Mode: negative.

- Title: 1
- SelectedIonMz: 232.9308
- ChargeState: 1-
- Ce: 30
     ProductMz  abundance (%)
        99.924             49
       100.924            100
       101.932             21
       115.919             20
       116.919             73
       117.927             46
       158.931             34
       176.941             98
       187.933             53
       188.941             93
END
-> Reads as inorganic or metal-containing ion. Confidence 0.80. Retention 8.8 min.

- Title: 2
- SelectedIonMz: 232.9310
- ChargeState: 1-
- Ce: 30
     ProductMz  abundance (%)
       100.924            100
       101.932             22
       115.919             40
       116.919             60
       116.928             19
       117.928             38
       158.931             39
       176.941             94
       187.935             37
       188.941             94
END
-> Reads as inorganic or metal-containing ion. Confidence 0.80. Retention 8.9 min.

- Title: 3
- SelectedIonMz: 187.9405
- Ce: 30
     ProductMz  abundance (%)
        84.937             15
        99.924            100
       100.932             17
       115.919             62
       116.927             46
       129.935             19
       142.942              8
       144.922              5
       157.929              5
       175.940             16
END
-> Reads as inorganic or metal-containing ion. Confidence 0.80. Retention 8.8 min.

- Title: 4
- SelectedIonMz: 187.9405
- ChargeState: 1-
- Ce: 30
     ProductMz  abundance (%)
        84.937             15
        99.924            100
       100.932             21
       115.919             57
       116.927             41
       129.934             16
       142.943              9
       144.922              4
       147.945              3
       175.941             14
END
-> Reads as inorganic or metal-containing ion. Confidence 0.80. Retention 8.9 min.

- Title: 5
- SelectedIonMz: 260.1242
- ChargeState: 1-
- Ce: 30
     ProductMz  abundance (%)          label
        74.023             38     C2H4NO2-
        87.055              8     C3H7N2O-
       104.033              7     C3H6NO3-
       155.081             41   C7H11N2O2-
       173.092             22   C7H13N2O3-
       186.123             51   C8H16N3O2-
       198.124             79   C9H16N3O2-
       216.136              7
       230.114            100   C9H16N3O4-
       260.124             77    precursor
END
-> Ion formula probably C10H18N3O5-. Another ion of the same compound would help confirm this. Confidence 0.79. Retention 8.8 min.

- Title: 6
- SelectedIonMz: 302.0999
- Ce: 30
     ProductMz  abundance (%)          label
        74.023              3
        78.957              5 O3P- metaphosphate
       152.995              5 C3H6O5P- glycerophosphate minus water
       168.042             20   C4H11NO4P-
       242.079            100 C7H17NO6P- (piece *[N+](C)(C)CCOP(=O)([O-])OCC(O)CO)
       259.186              3
       259.220              3
END
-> Likely Glycero-3-phosphocholine, C[N+](C)(C)CCOP(=O)([O-])OCC(O)CO (C8H20NO6P, [M+HCOO]-). Confidence 0.74. Retention 8.8 min.
Chance of each structure for C8H20NO6P [M+HCOO]-: Glycero-3-phosphocholine, C[N+](C)(C)CCOP(=O)([O-])OCC(O)CO 0.74; none of these 0.26

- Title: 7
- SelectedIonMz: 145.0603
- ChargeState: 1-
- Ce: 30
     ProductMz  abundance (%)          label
        56.049             22
        84.044             28      C4H6NO-
       111.982             17
       127.050            100    C5H7N2O2-
       128.034             36     C5H6NO3-
       145.060             71    precursor
END
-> Ion C5H9N2O3-, likely [M-H]- of C5H10N2O3; structure open. Class: Carboxylic acids and derivatives. Confidence 0.89. Retention 8.7 min.
Chance of each structure for C5H10N2O3 [M-H]-: Glutamine, NC(=O)CCC(N)C(=O)O 0.25; Ala-gly, CC(N)C(=O)NCC(=O)O 0.08; none of these 0.67

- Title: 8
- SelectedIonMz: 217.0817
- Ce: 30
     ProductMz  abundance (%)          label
        88.039            100     C3H6NO2-
        89.042              5
       127.050              4
       128.034             12     C5H6NO3-
       129.101              6    C6H13N2O-
       149.063              6
       155.081             24   C7H11N2O2-
       173.092              4
       199.071             47   C8H11N2O4-
       217.081             13    precursor
END
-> [M-H]- of C8H14N2O5; probably Alanine glutamate, CC(N)C(=O)NC(CCC(=O)O)C(=O)O or a near isomer. Class: Carboxylic acids and derivatives. Confidence 0.74. Retention 8.9 min.
Chance of each structure for C8H14N2O5 [M-H]-: Alanine glutamate, CC(N)C(=O)NC(CCC(=O)O)C(=O)O 0.74; none of these 0.26

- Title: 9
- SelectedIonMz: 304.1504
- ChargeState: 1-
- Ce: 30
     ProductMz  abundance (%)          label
        74.023             56     C2H4NO2-
       104.034             45     C3H6NO3-
       169.097             23   C8H13N2O2-
       198.124             27   C9H16N3O2-
       200.139             24   C9H18N3O2-
       212.139             38  C10H18N3O2-
       230.114             31
       244.129             84
       274.140             77  C11H20N3O5-
       304.150            100    precursor
END
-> Ion formula C12H22N3O6-; adduct and structure open. Class: Polypeptides. Confidence 1.00. Retention 8.7 min.

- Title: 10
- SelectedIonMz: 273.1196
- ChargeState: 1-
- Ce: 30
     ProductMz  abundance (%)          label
        77.972              4
        88.039            100     C3H6NO2-
       115.086             10    C5H11N2O-
       159.076             34   C6H11N2O3-
       167.045             16    C7H7N2O3-
       199.959             15
       239.067             42
       244.982              5
       256.092             34  C10H14N3O5-
       273.120             67    precursor
END
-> Tentatively Asn-Ala-Ala, CC(NC(=O)C(C)NC(=O)C(N)CC(N)=O)C(=O)O or a related isomer (C10H18N4O5, [M-H]-). Confidence 0.61. Retention 8.9 min.
Chance of each structure for C10H18N4O5 [M-H]-: Asn-Ala-Ala, CC(NC(=O)C(C)NC(=O)C(N)CC(N)=O)C(=O)O 0.61; none of these 0.39

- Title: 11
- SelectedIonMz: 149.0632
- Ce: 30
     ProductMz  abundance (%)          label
        81.897              3
       105.073            100      C5H13S-
       129.040              5
       130.046             26
       131.053             15     C6H11OS-
       149.063             25    precursor
END
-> Ion formula probably C6H13O2S-. This scan alone may not settle the call. Confidence 0.75. Retention 8.9 min.

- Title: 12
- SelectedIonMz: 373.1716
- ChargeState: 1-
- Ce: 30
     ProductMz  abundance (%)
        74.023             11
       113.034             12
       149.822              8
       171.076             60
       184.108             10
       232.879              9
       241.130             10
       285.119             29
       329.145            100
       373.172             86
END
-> Formula candidates: C15H25N4O7- (score 0.15, explains 77%). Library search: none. Retention 8.8 min.

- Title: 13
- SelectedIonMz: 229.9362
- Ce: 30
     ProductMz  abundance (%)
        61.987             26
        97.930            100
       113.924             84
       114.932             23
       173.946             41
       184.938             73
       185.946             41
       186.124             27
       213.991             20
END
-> Reads as inorganic or metal-containing ion. Confidence 0.80. Retention 8.8 min.

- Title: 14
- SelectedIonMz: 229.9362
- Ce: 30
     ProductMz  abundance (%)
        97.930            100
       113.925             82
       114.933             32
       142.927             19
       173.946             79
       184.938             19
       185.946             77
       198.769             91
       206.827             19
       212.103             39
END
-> Reads as inorganic or metal-containing ion. Confidence 0.80. Retention 8.7 min.

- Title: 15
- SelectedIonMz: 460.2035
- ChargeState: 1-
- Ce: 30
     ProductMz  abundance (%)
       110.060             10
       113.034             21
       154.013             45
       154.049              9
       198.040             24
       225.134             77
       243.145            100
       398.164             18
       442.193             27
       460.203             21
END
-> No formula scored well. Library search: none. Retention 8.9 min.

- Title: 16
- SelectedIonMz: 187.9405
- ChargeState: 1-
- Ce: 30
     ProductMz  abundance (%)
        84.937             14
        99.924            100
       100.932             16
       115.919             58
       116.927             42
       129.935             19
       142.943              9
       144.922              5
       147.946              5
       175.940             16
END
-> Reads as inorganic or metal-containing ion. Confidence 0.80. Retention 8.6 min.

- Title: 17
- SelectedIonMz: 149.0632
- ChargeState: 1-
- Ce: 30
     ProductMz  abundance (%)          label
        57.968              3
       105.073            100      C5H13S-
       129.040              4
       130.046             28
       131.053             18     C6H11OS-
       149.063             31    precursor
END
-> Ion formula probably C6H13O2S-. This scan alone may not settle the call. Confidence 0.75. Retention 9.0 min.

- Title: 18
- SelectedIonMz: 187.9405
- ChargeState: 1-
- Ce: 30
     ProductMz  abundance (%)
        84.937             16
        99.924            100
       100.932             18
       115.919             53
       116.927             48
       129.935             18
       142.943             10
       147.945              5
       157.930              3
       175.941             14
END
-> Reads as inorganic or metal-containing ion. Confidence 0.80. Retention 8.9 min.

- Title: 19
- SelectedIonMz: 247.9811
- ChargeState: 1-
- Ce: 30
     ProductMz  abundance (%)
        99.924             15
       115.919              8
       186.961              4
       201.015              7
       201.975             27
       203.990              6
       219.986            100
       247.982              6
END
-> Reads as iron adduct ion (FeCH10N3O8-). Confidence 0.60. Retention 8.8 min.

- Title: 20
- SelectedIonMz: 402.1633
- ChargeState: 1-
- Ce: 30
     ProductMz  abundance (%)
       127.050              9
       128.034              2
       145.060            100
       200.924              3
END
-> Formula candidates: C20H24N3O6- (score 0.10, explains 85%). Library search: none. Retention 8.8 min.

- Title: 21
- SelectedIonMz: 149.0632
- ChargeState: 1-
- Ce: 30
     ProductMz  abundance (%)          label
        60.037              8
       105.073            100      C5H13S-
       130.046             19
       131.053             16     C6H11OS-
       149.063             15    precursor
END
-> Ion formula probably C6H13O2S-. This scan alone may not settle the call. Confidence 0.75. Retention 9.0 min.

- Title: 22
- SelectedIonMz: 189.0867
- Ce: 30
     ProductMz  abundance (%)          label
        73.039              5     C2H5N2O-
        88.039             83     C3H6NO2-
       100.924              8
       101.070             10     C4H9N2O-
       116.919              4
       117.927              5
       145.060            100    C5H9N2O3-
       189.087              8    precursor
END
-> Tentatively H-thr-ala-oh, CC(NC(=O)C(N)C(C)O)C(=O)O or a related isomer (C7H14N2O4, [M-H]-). Class: Carboxylic acids and derivatives. Confidence 0.57. Retention 8.6 min.
Chance of each structure for C7H14N2O4 [M-H]-: H-thr-ala-oh, CC(NC(=O)C(N)C(C)O)C(=O)O 0.57; none of these 0.43

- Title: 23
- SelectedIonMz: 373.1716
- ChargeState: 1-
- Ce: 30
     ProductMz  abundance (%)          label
       116.070             29    C5H10NO2-
       128.034            100     C5H6NO3-
       145.060             11    C5H9N2O3-
       185.055             10    C7H9N2O4-
       187.107             12   C8H15N2O3-
       201.033             12
       227.102             36  C10H15N2O4-
       256.092             24
       355.162             31
       373.171             51    precursor
END
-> Tentatively Gln-Glu-Val, CC(C)C(NC(=O)C(CCC(=O)O)NC(=O)C(N)CCC(N)=O)C(=O)O or a related isomer (C15H26N4O7, [M-H]-). Confidence 0.51. Retention 8.7 min.
Chance of each structure for C15H26N4O7 [M-H]-: Gln-Glu-Val, CC(C)C(NC(=O)C(CCC(=O)O)NC(=O)C(N)CCC(N)=O)C(=O)O 0.42; none of these 0.58

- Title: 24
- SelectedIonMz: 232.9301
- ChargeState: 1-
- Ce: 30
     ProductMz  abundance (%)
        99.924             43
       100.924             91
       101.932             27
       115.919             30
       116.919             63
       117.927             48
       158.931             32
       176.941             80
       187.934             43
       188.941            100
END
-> Reads as inorganic or metal-containing ion. Confidence 0.80. Retention 8.7 min.

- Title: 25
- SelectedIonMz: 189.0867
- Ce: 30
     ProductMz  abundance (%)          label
        88.039             77     C3H6NO2-
        99.924              2
       100.924             15
       100.952              2
       101.070              7     C4H9N2O-
       115.919              3
       116.919              8
       117.927              3
       145.060            100    C5H9N2O3-
       189.087              9    precursor
END
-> Tentatively H-thr-ala-oh, CC(NC(=O)C(N)C(C)O)C(=O)O or a related isomer (C7H14N2O4, [M-H]-). Class: Carboxylic acids and derivatives. Confidence 0.56. Retention 8.6 min.
Chance of each structure for C7H14N2O4 [M-H]-: H-thr-ala-oh, CC(NC(=O)C(N)C(C)O)C(=O)O 0.56; none of these 0.44

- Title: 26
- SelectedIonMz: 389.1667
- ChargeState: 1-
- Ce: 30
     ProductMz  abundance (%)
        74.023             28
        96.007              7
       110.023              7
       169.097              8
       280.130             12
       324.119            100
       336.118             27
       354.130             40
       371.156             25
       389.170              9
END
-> No formula scored well. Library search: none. Retention 8.9 min.

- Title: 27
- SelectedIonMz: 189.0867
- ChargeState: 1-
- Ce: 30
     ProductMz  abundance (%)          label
        74.023             13     C2H4NO2-
        84.044              3
        99.055              4     C4H7N2O-
       100.925              6
       101.070             32     C4H9N2O-
       116.919              3
       127.050              9    C5H7N2O2-
       131.045              5    C4H7N2O3-
       145.060            100    C5H9N2O3-
       189.087             13    precursor
END
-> Tentatively alanyl-threonine, CC(N)C(=O)NC(C(=O)O)C(C)O or a related isomer (C7H14N2O4, [M-H]-). Class: Carboxylic acids and derivatives. Confidence 0.68. Retention 8.8 min.
Chance of each structure for C7H14N2O4 [M-H]-: alanyl-threonine, CC(N)C(=O)NC(C(=O)O)C(C)O 0.68; none of these 0.32

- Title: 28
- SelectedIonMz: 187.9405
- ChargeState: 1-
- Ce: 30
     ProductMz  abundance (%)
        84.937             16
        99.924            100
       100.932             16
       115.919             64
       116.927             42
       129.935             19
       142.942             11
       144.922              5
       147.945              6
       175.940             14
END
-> Reads as inorganic or metal-containing ion. Confidence 0.80. Retention 8.7 min.

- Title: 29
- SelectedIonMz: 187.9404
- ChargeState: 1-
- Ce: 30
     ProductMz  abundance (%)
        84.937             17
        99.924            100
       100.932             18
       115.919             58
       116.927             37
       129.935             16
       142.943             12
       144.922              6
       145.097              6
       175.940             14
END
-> Reads as inorganic or metal-containing ion. Confidence 0.80. Retention 8.8 min.

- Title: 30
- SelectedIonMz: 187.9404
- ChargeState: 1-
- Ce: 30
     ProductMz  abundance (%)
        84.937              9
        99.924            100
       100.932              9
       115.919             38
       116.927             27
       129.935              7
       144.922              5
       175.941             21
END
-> Reads as inorganic or metal-containing ion. Confidence 0.80. Retention 8.7 min.

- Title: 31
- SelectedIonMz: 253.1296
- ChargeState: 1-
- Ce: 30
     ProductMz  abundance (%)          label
        53.083              4
        81.044              7      C4H5N2-
       108.055              8      C5H6N3-
       116.070             73    C5H10NO2-
       127.086              7    C6H11N2O-
       192.112             16   C10H14N3O-
       209.140             37   C10H17N4O-
       253.129            100    precursor
END
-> Tentatively histidyl-dl-valine, CC(C)C(NC(=O)C(N)Cc1cnc[nH]1)C(=O)O or a related isomer (C11H18N4O3, [M-H]-). Class: Carboxylic acids and derivatives. Confidence 0.66. Retention 8.9 min.
Chance of each structure for C11H18N4O3 [M-H]-: histidyl-dl-valine, CC(C)C(NC(=O)C(N)Cc1cnc[nH]1)C(=O)O 0.26; none of these 0.74

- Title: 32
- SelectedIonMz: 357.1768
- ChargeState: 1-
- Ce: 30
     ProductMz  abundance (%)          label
        74.023             12     C2H4NO2-
        87.055              9     C3H7N2O-
       127.086             22    C6H11N2O-
       138.948              7
       141.065             10    C6H9N2O2-
       145.060              8    C5H9N2O3-
       158.092              7   C6H12N3O2-
       171.075             60   C7H11N2O3-
       313.150            100
       357.178             35    precursor
END
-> Ion C15H25N4O6-, likely [M-H]- of C15H26N4O6; structure open. Confidence 0.96. Retention 8.8 min.

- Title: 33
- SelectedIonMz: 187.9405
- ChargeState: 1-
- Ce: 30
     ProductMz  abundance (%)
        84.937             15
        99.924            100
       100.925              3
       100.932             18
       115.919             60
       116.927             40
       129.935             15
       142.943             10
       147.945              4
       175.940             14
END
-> Reads as inorganic or metal-containing ion. Confidence 0.80. Retention 9.0 min.

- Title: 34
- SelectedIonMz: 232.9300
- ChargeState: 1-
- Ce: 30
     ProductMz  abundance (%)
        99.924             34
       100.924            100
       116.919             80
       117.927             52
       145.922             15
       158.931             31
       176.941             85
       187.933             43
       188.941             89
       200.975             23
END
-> Reads as inorganic or metal-containing ion. Confidence 0.80. Retention 8.6 min.

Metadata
Organism: Homo sapiens
Acquired on: Thermo Q Exactive Plus Orbitrap
Time: time point 3
Material: jejunum lumen supernatant
Method: HILIC, negative mode
Sample metadata: factor: Time point 3
Dataset: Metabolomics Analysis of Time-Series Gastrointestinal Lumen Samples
